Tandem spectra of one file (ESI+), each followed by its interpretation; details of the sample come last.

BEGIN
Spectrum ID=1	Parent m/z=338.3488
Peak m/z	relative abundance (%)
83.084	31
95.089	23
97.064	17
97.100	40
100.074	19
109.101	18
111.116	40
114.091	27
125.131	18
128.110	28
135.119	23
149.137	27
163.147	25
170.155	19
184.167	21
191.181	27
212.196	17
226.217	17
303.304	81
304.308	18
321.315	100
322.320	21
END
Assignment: Small ions: 125.131 C9H17+, 111.116 C8H15+, 97.100 C7H13+, 83.084 C6H11+. No confident formula. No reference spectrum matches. It comes off at 765 s.

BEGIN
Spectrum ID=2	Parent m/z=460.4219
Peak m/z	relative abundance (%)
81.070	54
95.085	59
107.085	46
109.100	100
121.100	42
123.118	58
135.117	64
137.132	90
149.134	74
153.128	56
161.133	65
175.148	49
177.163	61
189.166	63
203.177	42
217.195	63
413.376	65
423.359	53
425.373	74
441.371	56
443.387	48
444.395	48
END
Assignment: Small ions: 135.117 C10H15+, 123.118 C9H15+. No confident formula. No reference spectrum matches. It comes off at 785 s.

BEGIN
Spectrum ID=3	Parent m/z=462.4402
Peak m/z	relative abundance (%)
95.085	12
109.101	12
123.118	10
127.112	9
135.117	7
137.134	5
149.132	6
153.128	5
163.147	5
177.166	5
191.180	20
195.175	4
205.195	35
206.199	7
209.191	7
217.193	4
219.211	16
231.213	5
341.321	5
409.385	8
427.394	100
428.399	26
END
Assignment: Small ions: 135.117 C10H15+, 123.118 C9H15+. Tentative formulas, best first: C29H56N3O+ 0.17. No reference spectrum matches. It comes off at 899 s.

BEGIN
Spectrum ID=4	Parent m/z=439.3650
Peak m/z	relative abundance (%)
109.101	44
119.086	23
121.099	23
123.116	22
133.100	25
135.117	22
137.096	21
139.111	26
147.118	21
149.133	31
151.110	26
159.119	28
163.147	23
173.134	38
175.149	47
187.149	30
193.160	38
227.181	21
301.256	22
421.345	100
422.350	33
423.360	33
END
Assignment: Small ions: 135.117 C10H15+. No confident formula. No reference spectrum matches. It comes off at 780 s.

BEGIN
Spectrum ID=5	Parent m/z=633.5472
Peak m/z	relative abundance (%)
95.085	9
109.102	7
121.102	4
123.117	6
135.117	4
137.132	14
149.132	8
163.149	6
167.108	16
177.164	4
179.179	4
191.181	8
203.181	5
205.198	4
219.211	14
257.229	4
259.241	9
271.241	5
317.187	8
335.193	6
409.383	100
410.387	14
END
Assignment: Small ions: 163.149 C12H19+, 123.117 C9H15+, 109.102 C8H13+. No confident formula. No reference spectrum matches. It comes off at 811 s.

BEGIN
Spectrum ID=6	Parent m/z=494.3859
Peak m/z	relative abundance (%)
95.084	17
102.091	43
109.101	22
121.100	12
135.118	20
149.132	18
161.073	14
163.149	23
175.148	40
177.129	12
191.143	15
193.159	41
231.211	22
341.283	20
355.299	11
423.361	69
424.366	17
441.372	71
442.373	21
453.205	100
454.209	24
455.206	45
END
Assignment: Small ions: 163.149 C12H19+, 135.118 C10H15+. No confident formula. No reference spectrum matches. It comes off at 802 s.

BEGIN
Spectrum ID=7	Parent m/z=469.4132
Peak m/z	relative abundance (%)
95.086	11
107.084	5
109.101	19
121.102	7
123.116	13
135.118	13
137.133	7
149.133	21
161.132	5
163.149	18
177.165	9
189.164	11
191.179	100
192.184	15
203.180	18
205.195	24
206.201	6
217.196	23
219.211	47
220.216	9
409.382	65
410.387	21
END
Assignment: Tentative composition C31H53N2O+. Another ion of the same compound would help confirm this. Confidence 0.63. It comes off at 851 s.

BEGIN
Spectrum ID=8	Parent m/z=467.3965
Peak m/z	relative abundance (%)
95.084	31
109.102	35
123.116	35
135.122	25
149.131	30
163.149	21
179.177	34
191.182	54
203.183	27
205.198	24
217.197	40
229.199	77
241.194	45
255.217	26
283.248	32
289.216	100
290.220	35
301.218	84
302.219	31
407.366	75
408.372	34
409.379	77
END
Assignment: Small ions: 163.149 C12H19+, 109.102 C8H13+. No confident formula. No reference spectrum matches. It comes off at 871 s.

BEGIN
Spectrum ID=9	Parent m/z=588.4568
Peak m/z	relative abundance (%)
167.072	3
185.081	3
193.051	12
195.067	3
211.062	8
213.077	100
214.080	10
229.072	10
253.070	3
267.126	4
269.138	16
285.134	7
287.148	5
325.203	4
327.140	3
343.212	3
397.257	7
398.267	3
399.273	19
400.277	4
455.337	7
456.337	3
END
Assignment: Tentative composition C36H62NO5+. This scan alone may not settle the call. Confidence 0.52. It comes off at 883 s.

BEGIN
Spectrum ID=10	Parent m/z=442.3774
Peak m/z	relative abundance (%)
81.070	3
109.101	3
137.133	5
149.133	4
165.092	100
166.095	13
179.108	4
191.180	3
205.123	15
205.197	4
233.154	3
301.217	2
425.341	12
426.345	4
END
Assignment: Tentative composition C30H49O2+. The selected precursor is its M+1 isotope peak. Confidence 0.77. It comes off at 882 s.

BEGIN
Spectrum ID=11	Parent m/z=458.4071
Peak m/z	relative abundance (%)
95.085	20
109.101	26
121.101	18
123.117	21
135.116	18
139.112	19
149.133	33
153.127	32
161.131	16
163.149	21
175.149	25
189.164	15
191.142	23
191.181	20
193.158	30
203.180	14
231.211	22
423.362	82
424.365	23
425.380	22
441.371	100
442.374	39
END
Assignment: Small ions: 163.149 C12H19+, 123.117 C9H15+. Tentative formulas, best first: C29H52N3O+ 0.09. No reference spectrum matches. It comes off at 827 s.

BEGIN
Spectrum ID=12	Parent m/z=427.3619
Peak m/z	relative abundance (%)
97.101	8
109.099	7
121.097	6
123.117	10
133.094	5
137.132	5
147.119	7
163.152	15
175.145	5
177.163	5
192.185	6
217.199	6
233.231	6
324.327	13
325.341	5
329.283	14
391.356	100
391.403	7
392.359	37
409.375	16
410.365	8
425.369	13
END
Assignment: Tentative composition C29H47O2+. This scan alone may not settle the call. It comes off at 808 s.

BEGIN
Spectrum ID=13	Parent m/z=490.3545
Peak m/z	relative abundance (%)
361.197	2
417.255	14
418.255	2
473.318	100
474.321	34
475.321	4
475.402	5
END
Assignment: Tentative formulas, best first: C29H48NO5+ 0.21. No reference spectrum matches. It comes off at 817 s.

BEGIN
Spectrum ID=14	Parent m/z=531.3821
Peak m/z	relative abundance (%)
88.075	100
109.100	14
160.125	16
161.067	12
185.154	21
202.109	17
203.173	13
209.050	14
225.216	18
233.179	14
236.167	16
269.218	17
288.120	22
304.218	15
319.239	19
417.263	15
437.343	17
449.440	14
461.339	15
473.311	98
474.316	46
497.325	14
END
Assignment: Small ions: 88.075 C4H10NO+. Tentative formulas, best first: C28H55N2O5S+ 0.11. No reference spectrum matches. It comes off at 817 s.

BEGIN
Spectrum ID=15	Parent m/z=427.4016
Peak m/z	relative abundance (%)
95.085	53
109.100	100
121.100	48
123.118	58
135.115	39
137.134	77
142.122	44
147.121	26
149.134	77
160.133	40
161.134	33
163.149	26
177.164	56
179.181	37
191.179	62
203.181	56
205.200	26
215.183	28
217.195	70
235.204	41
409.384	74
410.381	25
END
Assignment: Small ions: 163.149 C12H19+, 137.134 C10H17+, 123.118 C9H15+. Tentative formulas, best first: C29H51N2+ 0.10. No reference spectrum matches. It comes off at 878 s.

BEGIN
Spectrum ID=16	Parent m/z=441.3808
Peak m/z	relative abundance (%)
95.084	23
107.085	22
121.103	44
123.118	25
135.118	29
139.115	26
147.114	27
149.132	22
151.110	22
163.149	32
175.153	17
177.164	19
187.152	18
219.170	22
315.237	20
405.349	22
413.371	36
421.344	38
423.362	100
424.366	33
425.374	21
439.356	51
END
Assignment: Small ions: 163.149 C12H19+, 135.118 C10H15+, 123.118 C9H15+. No confident formula. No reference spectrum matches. It comes off at 778 s.

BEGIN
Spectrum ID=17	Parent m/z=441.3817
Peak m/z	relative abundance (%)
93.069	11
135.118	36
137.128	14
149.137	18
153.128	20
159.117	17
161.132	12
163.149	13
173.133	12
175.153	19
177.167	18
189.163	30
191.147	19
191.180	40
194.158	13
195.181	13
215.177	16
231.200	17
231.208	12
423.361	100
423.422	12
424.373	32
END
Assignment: Small ions: 163.149 C12H19+, 135.118 C10H15+. No confident formula. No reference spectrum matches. It comes off at 829 s.

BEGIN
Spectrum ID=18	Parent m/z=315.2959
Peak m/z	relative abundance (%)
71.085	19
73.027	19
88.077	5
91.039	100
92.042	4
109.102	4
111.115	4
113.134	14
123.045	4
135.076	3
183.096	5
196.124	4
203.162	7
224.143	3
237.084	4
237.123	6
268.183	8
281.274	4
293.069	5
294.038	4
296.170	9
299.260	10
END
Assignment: Small ions: 73.027 C3H5O2+, 71.085 C5H11+. No confident formula. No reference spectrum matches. It comes off at 779 s.

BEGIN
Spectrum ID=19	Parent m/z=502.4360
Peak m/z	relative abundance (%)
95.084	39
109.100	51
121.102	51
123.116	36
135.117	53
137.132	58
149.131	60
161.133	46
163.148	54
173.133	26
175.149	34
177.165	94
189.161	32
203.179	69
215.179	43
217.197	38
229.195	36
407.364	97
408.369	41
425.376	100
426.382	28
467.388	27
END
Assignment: Small ions: 135.117 C10H15+, 121.102 C9H13+. Tentative formulas, best first: C31H56N3O2+ 0.32. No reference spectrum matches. It comes off at 833 s.

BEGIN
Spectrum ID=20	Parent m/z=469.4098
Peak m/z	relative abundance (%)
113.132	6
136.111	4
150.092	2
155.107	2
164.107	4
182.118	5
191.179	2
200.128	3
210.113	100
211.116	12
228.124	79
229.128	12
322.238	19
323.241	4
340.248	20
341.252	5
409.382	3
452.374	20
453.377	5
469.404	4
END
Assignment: Small ions: 113.132 C8H17+. Tentative formulas, best first: C26H53N4O3+ 0.12. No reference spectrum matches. It comes off at 806 s.

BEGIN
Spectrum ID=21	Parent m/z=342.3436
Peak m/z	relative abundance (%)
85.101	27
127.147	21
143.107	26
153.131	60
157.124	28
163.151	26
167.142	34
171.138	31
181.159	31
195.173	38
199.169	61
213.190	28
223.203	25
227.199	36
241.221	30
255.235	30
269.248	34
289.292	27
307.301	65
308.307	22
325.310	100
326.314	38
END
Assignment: Small ions: 127.147 C9H19+, 85.101 C6H13+. No confident formula. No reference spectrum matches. It comes off at 787 s.

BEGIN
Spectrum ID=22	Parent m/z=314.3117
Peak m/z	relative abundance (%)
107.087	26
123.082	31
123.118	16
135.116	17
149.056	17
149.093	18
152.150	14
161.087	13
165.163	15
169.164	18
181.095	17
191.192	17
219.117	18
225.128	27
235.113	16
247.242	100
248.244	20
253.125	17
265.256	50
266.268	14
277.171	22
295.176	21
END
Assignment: Small ions: 107.087 C8H11+. No confident formula. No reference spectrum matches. It comes off at 841 s.

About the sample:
Sample origin: Euphorbia horrida
MS platform: Maxis II q-TOF
Preparation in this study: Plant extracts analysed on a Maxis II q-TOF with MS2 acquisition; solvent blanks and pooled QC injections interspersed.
Title: Various plant parts
MassIVE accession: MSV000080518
